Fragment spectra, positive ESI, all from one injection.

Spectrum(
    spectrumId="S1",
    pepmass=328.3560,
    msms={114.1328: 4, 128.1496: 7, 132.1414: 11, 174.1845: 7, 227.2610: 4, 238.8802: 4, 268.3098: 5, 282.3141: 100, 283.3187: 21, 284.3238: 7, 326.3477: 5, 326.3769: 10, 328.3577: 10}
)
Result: Ion formula probably C21H46NO+. This spectrum alone may not be enough to confirm it. tR 10.0 min.

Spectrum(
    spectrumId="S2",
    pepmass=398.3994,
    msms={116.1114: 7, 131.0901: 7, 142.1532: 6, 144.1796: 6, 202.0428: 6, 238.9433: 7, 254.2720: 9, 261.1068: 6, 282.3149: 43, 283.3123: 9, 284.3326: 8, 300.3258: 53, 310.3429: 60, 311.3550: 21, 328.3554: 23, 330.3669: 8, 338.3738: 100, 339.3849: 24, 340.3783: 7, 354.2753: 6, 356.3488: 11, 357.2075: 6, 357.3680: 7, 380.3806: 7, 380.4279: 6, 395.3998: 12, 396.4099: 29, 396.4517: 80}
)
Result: Ion formula probably C25H52NO2+. A better scan would help confirm this. Much of the strong signal is not assigned to this ion. tR 10.0 min.

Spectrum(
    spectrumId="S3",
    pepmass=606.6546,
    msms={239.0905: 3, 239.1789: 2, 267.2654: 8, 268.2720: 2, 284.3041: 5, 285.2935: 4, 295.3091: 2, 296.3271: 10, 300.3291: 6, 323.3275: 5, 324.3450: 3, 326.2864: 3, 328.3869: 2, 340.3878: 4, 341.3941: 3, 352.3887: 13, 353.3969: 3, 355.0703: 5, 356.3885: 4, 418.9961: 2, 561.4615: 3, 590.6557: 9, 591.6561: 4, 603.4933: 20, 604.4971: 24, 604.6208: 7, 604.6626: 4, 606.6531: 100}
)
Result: Likely siloxane background ion. A better scan would help confirm this. (p = 0.93). tR 10.1 min.

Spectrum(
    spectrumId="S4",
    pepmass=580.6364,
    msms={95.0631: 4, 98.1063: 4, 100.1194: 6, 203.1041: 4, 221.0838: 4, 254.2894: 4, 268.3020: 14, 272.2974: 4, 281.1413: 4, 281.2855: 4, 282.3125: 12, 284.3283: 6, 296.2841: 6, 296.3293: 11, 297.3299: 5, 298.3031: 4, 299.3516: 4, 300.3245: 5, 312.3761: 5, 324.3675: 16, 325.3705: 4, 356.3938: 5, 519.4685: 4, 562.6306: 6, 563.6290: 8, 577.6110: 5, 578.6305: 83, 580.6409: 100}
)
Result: Ion formula probably C39H82NO+. tR 10.1 min.

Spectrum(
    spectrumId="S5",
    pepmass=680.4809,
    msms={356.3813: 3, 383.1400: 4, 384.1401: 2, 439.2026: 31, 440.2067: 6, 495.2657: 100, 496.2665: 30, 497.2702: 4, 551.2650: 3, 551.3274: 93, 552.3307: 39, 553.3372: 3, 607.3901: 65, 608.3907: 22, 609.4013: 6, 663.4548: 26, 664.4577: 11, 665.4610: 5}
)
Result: Ion formula probably C42H67NO4P+. (p = 0.86). tR 10.2 min.
Assigned peaks: 439.2026 C26H32O4P+; 495.2657 C30H40O4P+ (loss of C12H27N); 551.3274 C34H48O4P+ (loss of C8H19N); 607.3901 C38H56O4P+ (loss of C4H11N); 663.4548 C42H64O4P+ (loss of NH3)

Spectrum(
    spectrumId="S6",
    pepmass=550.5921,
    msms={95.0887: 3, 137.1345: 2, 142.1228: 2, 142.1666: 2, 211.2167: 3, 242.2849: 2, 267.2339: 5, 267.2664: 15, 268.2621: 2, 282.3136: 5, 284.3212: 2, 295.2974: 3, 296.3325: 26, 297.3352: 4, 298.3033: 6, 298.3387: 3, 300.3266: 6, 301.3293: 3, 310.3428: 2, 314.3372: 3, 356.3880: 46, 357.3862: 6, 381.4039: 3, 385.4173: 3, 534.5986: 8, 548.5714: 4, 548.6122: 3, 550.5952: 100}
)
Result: Ion formula probably C37H76NO+. (p = 0.63). tR 10.3 min.
Assigned peaks: 137.1345 C10H17+; 142.1228 C8H16NO+; 242.2849 C16H36N+; 296.3325 C20H42N+; 300.3266 C19H42NO+; 356.3880 C23H50NO+ (loss of C14H26); 550.5952 precursor

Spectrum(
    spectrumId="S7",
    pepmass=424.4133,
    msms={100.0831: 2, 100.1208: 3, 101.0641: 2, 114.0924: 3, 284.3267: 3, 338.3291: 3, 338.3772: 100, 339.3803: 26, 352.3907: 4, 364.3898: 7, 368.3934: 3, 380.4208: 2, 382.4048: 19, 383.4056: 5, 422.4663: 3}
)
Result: Ion formula probably C27H54NO2+. A better scan would help confirm this. tR 10.3 min.

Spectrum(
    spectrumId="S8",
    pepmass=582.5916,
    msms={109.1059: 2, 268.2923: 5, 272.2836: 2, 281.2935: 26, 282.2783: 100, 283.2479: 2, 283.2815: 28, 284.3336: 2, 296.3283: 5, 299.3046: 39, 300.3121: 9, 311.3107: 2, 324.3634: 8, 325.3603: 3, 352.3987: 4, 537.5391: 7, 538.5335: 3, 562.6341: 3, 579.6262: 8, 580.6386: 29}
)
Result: Ion formula probably C36H76N3O2+. A better scan would help confirm this. tR 10.4 min.

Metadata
Acquired on: impact
Run type: blank
Data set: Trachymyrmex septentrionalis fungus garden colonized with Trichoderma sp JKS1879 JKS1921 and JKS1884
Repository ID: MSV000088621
